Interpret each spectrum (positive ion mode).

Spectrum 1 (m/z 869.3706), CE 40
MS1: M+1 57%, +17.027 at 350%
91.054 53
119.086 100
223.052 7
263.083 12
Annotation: Best ion formula, uncertain: C53H59O7P2+. Retention time: 173 s.
Peak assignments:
  263.083 C14H16O3P+
  223.052 C11H12O3P+
  119.086 C9H11+
  91.054 C7H7+

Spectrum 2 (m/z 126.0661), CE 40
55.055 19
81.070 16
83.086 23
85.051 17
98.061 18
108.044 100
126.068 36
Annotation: Low-mass fragments fit 81.070 C6H9+, 55.055 C4H7+. No formula scored well. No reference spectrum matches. Retention time: 183 s.

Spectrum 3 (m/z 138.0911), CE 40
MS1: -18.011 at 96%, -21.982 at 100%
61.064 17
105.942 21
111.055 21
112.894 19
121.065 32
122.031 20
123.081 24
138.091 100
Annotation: Best ion formula, uncertain: C8H12NO+. Retention time: 211 s.

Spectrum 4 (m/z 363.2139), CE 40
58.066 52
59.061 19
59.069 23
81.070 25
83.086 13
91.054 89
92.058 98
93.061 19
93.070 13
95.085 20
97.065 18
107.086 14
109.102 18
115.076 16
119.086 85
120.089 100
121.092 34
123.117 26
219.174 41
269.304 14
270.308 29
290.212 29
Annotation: Low-mass fragments fit 123.117 C9H15+, 119.086 C9H11+, 115.076 C6H11O2+, 109.102 C8H13+, 107.086 C8H11+, 97.065 C6H9O+, 95.085 C7H11+, 93.070 C7H9+, 91.054 C7H7+, 83.086 C6H11+, 81.070 C6H9+, 59.061 C2H7N2+, 58.066 C3H8N+. Commonly read as 91.054 (benzyl or tropylium), though other structures fit. No formula scored well. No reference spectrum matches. The spectrum may be mixed. Retention time: 229 s.

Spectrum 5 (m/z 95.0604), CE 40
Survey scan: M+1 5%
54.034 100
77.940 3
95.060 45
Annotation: The ion is C5H7N2+. A better scan would help confirm this. Retention time: 241 s.
Peak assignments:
  95.060 C5H7N2+ (precursor)
  54.034 C3H4N+ (C2H3N lost)

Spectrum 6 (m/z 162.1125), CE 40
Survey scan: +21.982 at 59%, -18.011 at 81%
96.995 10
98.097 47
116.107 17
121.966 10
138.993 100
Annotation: The ion is C7H16NO3+. Retention time: 253 s.

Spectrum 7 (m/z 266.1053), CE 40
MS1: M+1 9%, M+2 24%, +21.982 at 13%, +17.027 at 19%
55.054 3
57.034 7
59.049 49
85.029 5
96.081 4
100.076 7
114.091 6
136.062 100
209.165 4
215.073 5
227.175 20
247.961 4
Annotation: Low-mass fragments fit 136.062 C5H6N5+, 114.091 C6H12NO+, 100.076 C5H10NO+, 59.049 C3H7O+, 57.034 C3H5O+. Commonly read as 136.062 (protonated adenine), though other structures fit. No formula scored well. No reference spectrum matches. Retention time: 255 s.

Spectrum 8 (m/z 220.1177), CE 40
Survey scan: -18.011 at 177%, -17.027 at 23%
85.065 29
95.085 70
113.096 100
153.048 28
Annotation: Best ion formula, uncertain: C9H18NO5+. Retention time: 256 s.
Peak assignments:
  113.096 C7H13O+
  95.085 C7H11+
  85.065 C5H9O+

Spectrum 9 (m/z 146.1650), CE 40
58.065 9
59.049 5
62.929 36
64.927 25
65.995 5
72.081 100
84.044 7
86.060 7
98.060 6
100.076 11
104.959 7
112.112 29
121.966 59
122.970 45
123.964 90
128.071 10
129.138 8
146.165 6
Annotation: [M+H]+ of C7H19N3; probably spermidine, NCCCCNCCCN or a near isomer. Much of the strong signal is not assigned to this ion. The spectrum may be mixed. Retention time: 277 s.

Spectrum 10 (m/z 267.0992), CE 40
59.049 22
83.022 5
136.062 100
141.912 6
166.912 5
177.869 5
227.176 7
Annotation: Low-mass fragments fit 59.049 C3H7O+. No formula scored well. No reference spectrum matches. The spectrum may be mixed. Retention time: 291 s.

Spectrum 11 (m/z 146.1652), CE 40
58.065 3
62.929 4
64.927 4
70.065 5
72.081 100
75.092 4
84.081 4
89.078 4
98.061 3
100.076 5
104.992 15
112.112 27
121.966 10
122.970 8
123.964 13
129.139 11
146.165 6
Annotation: Tentatively spermidine, NCCCCNCCCN (C7H19N3, [M+H]+). Likely class: Organonitrogen compounds. The spectrum may be mixed. Retention time: 337 s.
Structure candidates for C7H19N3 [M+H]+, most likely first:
  spermidine, NCCCCNCCCN, p=0.50
  not listed, p=0.50
Peak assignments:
  146.165 C7H20N3+ (precursor)
  129.139 C7H17N2+ (NH3 lost)
  75.092 C3H11N2+ (C4H9N lost)
  72.081 C4H10N+ (C3H10N2 lost)
  70.065 C4H8N+ (C3H12N2 lost)

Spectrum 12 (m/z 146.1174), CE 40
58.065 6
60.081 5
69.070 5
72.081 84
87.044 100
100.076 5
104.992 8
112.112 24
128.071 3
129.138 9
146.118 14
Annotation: Neutral losses: C3H9N to 87.044. Low-mass fragments fit 112.112 C7H14N+, 100.076 C5H10NO+, 87.044 C4H7O2+, 72.081 C4H10N+, 58.065 C3H8N+. No formula scored well. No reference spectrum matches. The spectrum may be mixed. Retention time: 382 s.

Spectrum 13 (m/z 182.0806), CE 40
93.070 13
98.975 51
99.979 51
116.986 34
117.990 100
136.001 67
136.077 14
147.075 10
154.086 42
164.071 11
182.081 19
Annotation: Neutral losses: CO to 154.086. Low-mass fragments fit 154.086 C8H12NO2+, 93.070 C7H9+. No formula scored well. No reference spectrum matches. The spectrum may be mixed. Retention time: 409 s.

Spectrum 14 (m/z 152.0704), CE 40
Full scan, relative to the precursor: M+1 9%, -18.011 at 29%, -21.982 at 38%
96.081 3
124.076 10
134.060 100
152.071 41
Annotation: The ion is C8H10NO2+. Retention time: 411 s.
Structure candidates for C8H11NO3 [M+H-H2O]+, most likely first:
  pyridoxine, Cc1ncc(CO)c(CO)c1O, p=0.30
  not listed, p=0.70
Peak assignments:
  152.071 C8H10NO2+ (precursor)
  134.060 C8H8NO+ (H2O lost)
  124.076 C7H10NO+ (CO lost)

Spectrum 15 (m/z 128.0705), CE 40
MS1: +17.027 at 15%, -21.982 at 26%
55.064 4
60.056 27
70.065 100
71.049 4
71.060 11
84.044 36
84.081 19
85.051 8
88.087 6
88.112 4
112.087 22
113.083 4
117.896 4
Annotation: Best ion formula, uncertain: C6H10NO2+. Retention time: 437 s.
Peak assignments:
  84.081 C5H10N+ (CO2 lost)
  84.044 C4H6NO+ (C2H4O lost)
  70.065 C4H8N+ (C2H2O2 lost)

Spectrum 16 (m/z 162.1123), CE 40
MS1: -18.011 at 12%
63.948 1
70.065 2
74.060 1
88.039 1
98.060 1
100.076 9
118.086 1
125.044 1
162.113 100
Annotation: Best ion formula, uncertain: C7H16NO3+. Retention time: 454 s.
Peak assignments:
  162.113 C7H16NO3+ (precursor)
  118.086 C5H12NO2+ (C2H4O lost)
  100.076 C5H10NO+ (C2H6O2 lost)
  98.060 C5H8NO+ (C2H8O2 lost)
  88.039 C3H6NO2+ (C4H10O lost)
  74.060 C3H8NO+ (C4H8O2 lost)
  70.065 C4H8N+ (C3H8O3 lost)

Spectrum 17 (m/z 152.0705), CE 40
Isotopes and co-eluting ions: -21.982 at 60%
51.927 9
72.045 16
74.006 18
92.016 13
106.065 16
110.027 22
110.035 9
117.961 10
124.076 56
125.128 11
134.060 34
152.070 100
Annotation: Likely formula C8H9NO2 ([M+H]+, ion C8H10NO2+). Retention time: 461 s.
Peak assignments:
  152.070 C8H10NO2+ (precursor)
  134.060 C8H8NO+ (H2O lost)
  124.076 C7H10NO+ (CO lost)
  106.065 C7H8N+ (CH2O2 lost)
  72.045 C3H6NO+ (C5H4O lost)

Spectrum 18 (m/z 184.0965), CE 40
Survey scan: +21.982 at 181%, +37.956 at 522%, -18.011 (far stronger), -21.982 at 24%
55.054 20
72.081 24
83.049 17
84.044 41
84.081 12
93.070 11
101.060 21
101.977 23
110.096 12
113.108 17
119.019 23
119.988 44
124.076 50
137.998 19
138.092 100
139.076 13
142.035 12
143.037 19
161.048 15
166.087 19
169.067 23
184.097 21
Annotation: Best ion formula, uncertain: C9H14NO3+. Retention time: 471 s.
Peak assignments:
  184.097 C9H14NO3+ (precursor)
  166.087 C9H12NO2+ (H2O lost)
  139.076 C8H11O2+ (CH3NO lost)
  138.092 C8H12NO+ (CH2O2 lost)
  124.076 C7H10NO+ (C2H4O2 lost)
  110.096 C7H12N+ (C2H2O3 lost)
  101.060 C5H9O2+ (C4H5NO lost)
  93.070 C7H9+ (C2H5NO3 lost)
  84.081 C5H10N+
  84.044 C4H6NO+
  83.049 C5H7O+
  72.081 C4H10N+
  55.054 C4H7+

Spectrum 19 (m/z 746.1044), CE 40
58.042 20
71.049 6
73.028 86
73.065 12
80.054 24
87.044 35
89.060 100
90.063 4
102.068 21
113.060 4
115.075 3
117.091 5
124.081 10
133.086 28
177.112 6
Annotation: Formula candidates: C28H28NO23+ 0.54. Under C28H28NO23+: peaks explained: 177.112 C8H17O4+, 133.086 C6H13O3+, 117.091 C6H13O2+, 89.060 C4H9O2+, 87.044 C4H7O2+, 73.065 C4H9O+, 73.028 C3H5O2+, 71.049 C4H7O+. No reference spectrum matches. The spectrum may be mixed. Retention time: 492 s.

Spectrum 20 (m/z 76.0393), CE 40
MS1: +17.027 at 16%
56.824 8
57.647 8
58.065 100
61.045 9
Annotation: The ion is C2H6NO2+. A better scan would help confirm this. Much of the strong signal is not assigned to this ion. Retention time: 507 s.

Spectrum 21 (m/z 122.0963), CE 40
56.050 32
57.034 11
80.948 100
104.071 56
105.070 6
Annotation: Likely formula C8H11N ([M+H]+, ion C8H12N+). Much of the strong signal is not assigned to this ion. The spectrum may be mixed. Retention time: 551 s.

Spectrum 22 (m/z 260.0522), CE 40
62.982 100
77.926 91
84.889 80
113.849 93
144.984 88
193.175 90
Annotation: Reads as inorganic or metal-containing ion. Retention time: 612 s.

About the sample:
Source: Mus musculus
MS platform: Thermo Q Exactive Plus Orbitrap
Genotype: ApoE knockout
Treatment: untreated
Material: bone marrow-derived macrophages
Sample metadata: chromatography: HILIC; XBridge Amide (100 x 4.6mm, 3.5um)
Dataset: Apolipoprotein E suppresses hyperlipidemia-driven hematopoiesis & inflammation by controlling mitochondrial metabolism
